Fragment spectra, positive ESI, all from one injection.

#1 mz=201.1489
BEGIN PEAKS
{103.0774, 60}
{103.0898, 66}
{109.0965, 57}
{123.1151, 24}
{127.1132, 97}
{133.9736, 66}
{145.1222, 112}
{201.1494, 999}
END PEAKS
Ion formula probably C11H21O3+. RT = 7.0 min

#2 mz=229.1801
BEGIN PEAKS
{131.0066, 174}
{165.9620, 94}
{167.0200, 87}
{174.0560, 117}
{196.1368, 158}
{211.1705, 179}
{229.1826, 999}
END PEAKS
Ion formula probably C13H25O3+. RT = 7.6 min

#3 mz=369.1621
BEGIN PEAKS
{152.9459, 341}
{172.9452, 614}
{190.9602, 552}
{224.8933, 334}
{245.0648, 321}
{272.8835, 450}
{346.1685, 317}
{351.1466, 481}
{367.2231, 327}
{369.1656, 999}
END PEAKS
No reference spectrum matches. No confident formula. RT = 6.2 min

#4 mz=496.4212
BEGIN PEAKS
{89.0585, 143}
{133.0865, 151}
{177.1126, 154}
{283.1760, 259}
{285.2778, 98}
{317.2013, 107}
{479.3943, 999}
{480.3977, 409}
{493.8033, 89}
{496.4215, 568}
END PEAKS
Tentatively 3,6,9,12,15,18-Hexaoxadotriacontan-1-ol, CCCCCCCCCCCCCCOCCOCCOCCOCCOCCOCCO or a related isomer (C26H54O7, [M+NH4]+). Class: Organooxygen compounds. RT = 7.3 min.
Annotated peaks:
496.4215 C26H58NO7+ precursor
479.3943 C26H55O7+ (loss of NH3)
283.1760 C12H27O7+
Structure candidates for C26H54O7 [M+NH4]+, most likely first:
3,6,9,12,15,18-Hexaoxadotriacontan-1-ol, CCCCCCCCCCCCCCOCCOCCOCCOCCOCCOCCO, p=0.63
other, p=0.37

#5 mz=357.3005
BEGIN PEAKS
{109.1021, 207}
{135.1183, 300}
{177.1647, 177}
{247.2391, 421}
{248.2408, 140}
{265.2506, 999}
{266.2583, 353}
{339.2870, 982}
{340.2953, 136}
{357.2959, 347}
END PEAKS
Ion C21H41O4+, likely [M+H]+ of C21H40O4; structure open. RT = 7.4 min.
Annotated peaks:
339.2870 C21H39O3+ (loss of H2O)
265.2506 C18H33O+ (loss of C3H8O3)
177.1647 C13H21+
135.1183 C10H15+
109.1021 C8H13+

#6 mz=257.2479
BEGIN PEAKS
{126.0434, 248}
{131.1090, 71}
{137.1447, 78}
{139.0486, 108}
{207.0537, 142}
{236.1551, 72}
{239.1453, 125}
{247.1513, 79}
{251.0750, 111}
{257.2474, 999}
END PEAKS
Composition C16H33O2+; not identified further. This scan alone may not settle the call. RT = 7.6 min

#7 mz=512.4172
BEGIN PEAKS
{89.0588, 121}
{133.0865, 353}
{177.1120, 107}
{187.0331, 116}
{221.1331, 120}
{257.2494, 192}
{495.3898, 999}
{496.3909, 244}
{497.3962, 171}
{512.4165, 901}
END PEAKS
Tentatively Dodecylheptaglycol, CCCCCCCCCCCCOCCOCCOCCOCCOCCOCCOCCO or a related isomer (C26H54O8, [M+NH4]+). Class: Organooxygen compounds. This scan alone may not settle the call. RT = 6.6 min.
Annotated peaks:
512.4165 C26H58NO8+ precursor
495.3898 C26H55O8+ (loss of NH3)
257.2494 C16H33O2+
177.1120 C8H17O4+
133.0865 C6H13O3+
89.0588 C4H9O2+
Structure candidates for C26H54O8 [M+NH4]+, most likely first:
Dodecylheptaglycol, CCCCCCCCCCCCOCCOCCOCCOCCOCCOCCOCCO, p=0.63
other, p=0.37

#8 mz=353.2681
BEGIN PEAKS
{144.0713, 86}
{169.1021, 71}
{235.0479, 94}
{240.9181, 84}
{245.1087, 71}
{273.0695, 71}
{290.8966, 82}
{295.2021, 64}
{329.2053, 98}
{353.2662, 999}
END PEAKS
Composition C19H38NaO4+; not identified further. This ion alone may not settle the call. RT = 7.1 min

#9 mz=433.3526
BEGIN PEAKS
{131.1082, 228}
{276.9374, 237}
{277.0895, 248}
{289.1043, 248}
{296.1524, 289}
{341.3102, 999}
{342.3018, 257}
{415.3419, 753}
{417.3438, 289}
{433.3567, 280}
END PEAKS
Ion formula probably C24H49O6+. This scan alone may not settle the call. Some main peaks are unassigned, so the spectrum may be mixed. RT = 7.4 min

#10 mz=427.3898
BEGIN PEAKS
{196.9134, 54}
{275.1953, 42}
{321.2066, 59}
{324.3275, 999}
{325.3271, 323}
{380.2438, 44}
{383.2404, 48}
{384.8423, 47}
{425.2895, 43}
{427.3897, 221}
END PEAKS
Tentatively carboxymethyl-dimethyl-[3-(octadecanoylamino)propyl]azanium, CCCCCCCCCCCCCCCCCC(=O)NCCC[N+](C)(C)CC(=O)[O-] or a related isomer (C25H50N2O3, [M+H]+). This scan alone may not settle the call. RT = 6.5 min.
Annotated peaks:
427.3897 C25H51N2O3+ precursor
324.3275 C21H42NO+
Structure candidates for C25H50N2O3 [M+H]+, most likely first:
carboxymethyl-dimethyl-[3-(octadecanoylamino)propyl]azanium, CCCCCCCCCCCCCCCCCC(=O)NCCC[N+](C)(C)CC(=O)[O-], p=0.55
CC(C)CCCCCCCCCCCCCCC(=O)NCCC[N+](C)(C)CC(=O)[O-], p=0.04
other, p=0.41

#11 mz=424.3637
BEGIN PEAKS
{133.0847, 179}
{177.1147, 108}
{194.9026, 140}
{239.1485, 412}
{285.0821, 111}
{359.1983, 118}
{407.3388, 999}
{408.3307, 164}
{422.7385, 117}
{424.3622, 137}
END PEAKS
Tentatively Laureth-5, CCCCCCCCCCCCOCCOCCOCCOCCOCCO or a related isomer (C22H46O6, [M+NH4]+). RT = 6.7 min.
Annotated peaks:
424.3622 C22H50NO6+ precursor
408.3307 C21H46NO6+ (loss of CH4)
407.3388 C22H47O6+ (loss of NH3)
239.1485 C10H23O6+
Structure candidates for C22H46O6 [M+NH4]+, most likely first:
Laureth-5, CCCCCCCCCCCCOCCOCCOCCOCCOCCO, p=0.60
other, p=0.40

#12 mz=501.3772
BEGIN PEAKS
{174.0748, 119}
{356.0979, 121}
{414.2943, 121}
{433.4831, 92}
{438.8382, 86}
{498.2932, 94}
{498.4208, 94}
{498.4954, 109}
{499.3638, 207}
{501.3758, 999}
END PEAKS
Composition C26H54NaO7+; not identified further. This ion alone may not settle the call. RT = 7.4 min

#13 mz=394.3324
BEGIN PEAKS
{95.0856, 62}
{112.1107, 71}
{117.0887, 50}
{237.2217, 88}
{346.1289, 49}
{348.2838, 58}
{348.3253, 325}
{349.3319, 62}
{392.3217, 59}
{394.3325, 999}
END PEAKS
Ion formula probably C24H44NO3+. RT = 6.8 min.
Annotated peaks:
394.3325 C24H44NO3+ precursor
348.3253 C23H42NO+ (loss of CH2O2)
237.2217 C16H29O+
112.1107 C7H14N+
95.0856 C7H11+

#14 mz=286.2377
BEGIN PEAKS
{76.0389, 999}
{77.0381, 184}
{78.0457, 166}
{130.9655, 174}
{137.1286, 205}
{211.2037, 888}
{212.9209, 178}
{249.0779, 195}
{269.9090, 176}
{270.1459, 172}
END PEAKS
Tentatively the lipid FA 14:0 amide of glycine (C16H31NO3, [M+H]+). RT = 6.1 min.
Annotated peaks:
211.2037 C14H27O+ (loss of C2H5NO2)
77.0381 C6H5+
76.0389 C2H6NO2+

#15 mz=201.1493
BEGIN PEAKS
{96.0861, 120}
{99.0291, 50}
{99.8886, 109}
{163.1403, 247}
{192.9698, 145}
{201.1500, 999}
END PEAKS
Ion formula probably C11H21O3+. This scan alone may not settle the call. RT = 7.6 min

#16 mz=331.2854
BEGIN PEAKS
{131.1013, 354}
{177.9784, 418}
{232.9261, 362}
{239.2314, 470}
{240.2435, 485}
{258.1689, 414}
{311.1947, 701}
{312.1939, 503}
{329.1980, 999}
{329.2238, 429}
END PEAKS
Composition C19H39O4+; not identified further. This scan alone may not settle the call. Some main peaks are unassigned, so the spectrum may be mixed. RT = 7.1 min

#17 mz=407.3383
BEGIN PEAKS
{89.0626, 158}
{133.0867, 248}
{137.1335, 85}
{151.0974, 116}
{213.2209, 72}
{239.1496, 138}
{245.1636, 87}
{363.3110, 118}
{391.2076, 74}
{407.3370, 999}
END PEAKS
Tentatively Laureth-5, CCCCCCCCCCCCOCCOCCOCCOCCOCCO or a related isomer (C22H46O6, [M+H]+). RT = 6.7 min

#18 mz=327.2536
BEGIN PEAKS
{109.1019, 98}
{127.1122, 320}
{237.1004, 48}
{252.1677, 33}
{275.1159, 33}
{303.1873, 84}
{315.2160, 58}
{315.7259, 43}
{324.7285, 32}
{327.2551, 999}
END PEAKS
Ion formula probably C19H35O4+. RT = 7.0 min.
Annotated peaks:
327.2551 C19H35O4+ precursor
127.1122 C8H15O+
109.1019 C8H13+

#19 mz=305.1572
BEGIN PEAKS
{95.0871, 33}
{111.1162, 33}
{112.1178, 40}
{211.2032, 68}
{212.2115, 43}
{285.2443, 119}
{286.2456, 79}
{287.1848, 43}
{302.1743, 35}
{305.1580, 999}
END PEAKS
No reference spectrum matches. No confident formula. Low-mass fragments fit 111.1162 C8H15+, 95.0871 C7H11+. RT = 6.5 min

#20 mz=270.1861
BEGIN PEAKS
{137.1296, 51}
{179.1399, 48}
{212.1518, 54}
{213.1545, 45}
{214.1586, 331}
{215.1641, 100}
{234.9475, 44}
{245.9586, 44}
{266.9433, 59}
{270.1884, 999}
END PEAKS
Composition C18H24NO+; not identified further. This scan alone may not settle the call. RT = 6.4 min

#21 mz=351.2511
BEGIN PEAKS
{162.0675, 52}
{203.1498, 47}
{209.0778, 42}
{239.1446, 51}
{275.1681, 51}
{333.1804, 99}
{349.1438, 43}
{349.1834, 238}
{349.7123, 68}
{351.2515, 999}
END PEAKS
Composition C19H36NaO4+; not identified further. This ion alone may not settle the call. RT = 6.7 min

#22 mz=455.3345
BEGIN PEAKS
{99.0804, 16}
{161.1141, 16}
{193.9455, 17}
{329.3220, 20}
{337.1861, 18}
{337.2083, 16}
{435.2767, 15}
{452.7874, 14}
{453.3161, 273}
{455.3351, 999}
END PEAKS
Composition C24H48NaO6+; not identified further. This ion alone may not settle the call. RT = 7.1 min

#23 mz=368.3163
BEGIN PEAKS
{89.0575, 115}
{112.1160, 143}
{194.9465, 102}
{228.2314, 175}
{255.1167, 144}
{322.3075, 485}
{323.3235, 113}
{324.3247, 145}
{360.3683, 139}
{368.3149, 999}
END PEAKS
Ion formula probably C22H42NO3+. RT = 6.6 min

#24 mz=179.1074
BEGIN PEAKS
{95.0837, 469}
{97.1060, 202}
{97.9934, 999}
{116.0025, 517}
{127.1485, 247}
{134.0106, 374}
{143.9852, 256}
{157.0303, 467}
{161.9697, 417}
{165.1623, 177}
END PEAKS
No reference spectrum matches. No confident formula. RT = 6.3 min

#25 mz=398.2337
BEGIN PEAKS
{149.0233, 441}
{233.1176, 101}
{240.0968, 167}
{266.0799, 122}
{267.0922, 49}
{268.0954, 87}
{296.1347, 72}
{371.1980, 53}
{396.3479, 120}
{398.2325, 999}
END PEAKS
[M+H]+ of C24H31NO4; best candidate, uncertain: Diethylamino hydroxybenzoyl hexyl benzoate, CCCCCCOC(=O)c1ccccc1C(=O)c1ccc(N(CC)CC)cc1O. RT = 7.1 min.
Annotated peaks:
398.2325 C24H32NO4+ precursor
268.0954 C16H14NO3+
233.1176 C14H17O3+
149.0233 C8H5O3+
Structure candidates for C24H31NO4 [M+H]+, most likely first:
Diethylamino hydroxybenzoyl hexyl benzoate, CCCCCCOC(=O)c1ccccc1C(=O)c1ccc(N(CC)CC)cc1O, p=0.57
hexyl 2-[5-(diethylamino)-2-hydroxybenzoyl]benzoate, CCCCCCOC(=O)c1ccccc1C(=O)c1cc(N(CC)CC)ccc1O, p=0.05
hexyl 2-[3-(diethylamino)-2-hydroxybenzoyl]benzoate, CCCCCCOC(=O)c1ccccc1C(=O)c1cccc(N(CC)CC)c1O, p=0.04
hexyl 2-[2-(diethylamino)-4-hydroxybenzoyl]benzoate, CCCCCCOC(=O)c1ccccc1C(=O)c1ccc(O)cc1N(CC)CC, p=0.03
other, p=0.31

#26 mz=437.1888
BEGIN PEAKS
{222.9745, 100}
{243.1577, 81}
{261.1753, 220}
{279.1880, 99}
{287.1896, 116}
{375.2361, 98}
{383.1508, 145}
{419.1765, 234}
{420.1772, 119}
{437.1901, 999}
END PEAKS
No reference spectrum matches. No confident formula. Mass differences fit H2O to 419.1765. RT = 6.2 min

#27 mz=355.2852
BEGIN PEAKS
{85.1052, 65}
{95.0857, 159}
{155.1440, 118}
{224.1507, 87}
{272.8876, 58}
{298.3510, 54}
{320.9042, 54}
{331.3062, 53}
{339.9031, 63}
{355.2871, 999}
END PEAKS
Ion formula probably C21H39O4+. RT = 7.6 min

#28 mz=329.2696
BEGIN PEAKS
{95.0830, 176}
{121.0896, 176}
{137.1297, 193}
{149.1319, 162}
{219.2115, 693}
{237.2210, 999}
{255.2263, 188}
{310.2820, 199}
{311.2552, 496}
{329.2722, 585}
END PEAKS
Likely the lipid MG 16:1 (C19H36O4, [M+H]+). RT = 6.8 min.
Annotated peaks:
329.2722 C19H37O4+ precursor
311.2552 C19H35O3+ (loss of H2O)
237.2210 C16H29O+ (loss of C3H8O3)
219.2115 C16H27+
149.1319 C11H17+

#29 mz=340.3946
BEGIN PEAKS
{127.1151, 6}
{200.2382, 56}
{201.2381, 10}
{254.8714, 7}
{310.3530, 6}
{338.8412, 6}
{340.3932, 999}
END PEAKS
Ion formula probably C23H50N+. RT = 6.7 min.
Annotated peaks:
340.3932 C23H50N+ precursor
200.2382 C13H30N+

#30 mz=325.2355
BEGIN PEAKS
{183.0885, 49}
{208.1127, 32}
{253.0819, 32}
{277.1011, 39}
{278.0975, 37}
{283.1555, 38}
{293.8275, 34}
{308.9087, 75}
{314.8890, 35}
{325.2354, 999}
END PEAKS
Ion formula probably C17H34NaO4+. This ion alone may not settle the call. RT = 6.5 min

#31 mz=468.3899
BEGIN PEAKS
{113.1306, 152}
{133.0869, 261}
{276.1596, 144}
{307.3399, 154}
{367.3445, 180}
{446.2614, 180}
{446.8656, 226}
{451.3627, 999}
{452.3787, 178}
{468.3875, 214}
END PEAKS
Composition C24H54NO7+; not identified further. This scan alone may not settle the call. RT = 6.7 min

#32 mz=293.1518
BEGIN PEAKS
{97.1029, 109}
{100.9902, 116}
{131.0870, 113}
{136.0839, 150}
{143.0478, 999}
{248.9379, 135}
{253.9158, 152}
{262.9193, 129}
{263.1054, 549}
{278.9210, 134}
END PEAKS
Ion formula probably C18H22NaO2+. This ion alone may not settle the call. RT = 6.9 min.
Annotated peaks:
263.1054 C16H16NaO2+ (loss of C2H6)
131.0870 C10H11+
97.1029 C7H13+

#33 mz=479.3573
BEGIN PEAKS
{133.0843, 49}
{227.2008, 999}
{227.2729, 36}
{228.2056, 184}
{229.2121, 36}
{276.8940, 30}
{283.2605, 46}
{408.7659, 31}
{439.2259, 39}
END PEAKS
Tentatively CCCCCCCCCCCC(=O)OCCOCCOCCOCCOCCOCCOC or a related isomer (C25H50O8, [M+H]+). This scan alone may not settle the call. RT = 6.8 min.
Annotated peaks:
283.2605 C18H35O2+
227.2008 C14H27O2+
133.0843 C6H13O3+
Structure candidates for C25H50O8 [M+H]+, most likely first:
CCCCCCCCCCCC(=O)OCCOCCOCCOCCOCCOCCOC, p=0.69
other, p=0.31

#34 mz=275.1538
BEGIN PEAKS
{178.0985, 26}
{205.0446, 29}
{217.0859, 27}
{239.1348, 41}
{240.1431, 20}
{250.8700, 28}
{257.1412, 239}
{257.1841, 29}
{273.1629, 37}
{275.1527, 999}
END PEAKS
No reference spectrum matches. No confident formula. Mass differences fit H2O to 257.1412, 2 H2O to 239.1348. RT = 6.3 min

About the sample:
Organism: Homo sapiens
Instrument: maXis
Clinical group: healthy
Method: C18 reverse phase, ESI positive, maXis
Extract: ethanol-water 1:1
Material: facial skin swab
Data set: Shiseido skin samples
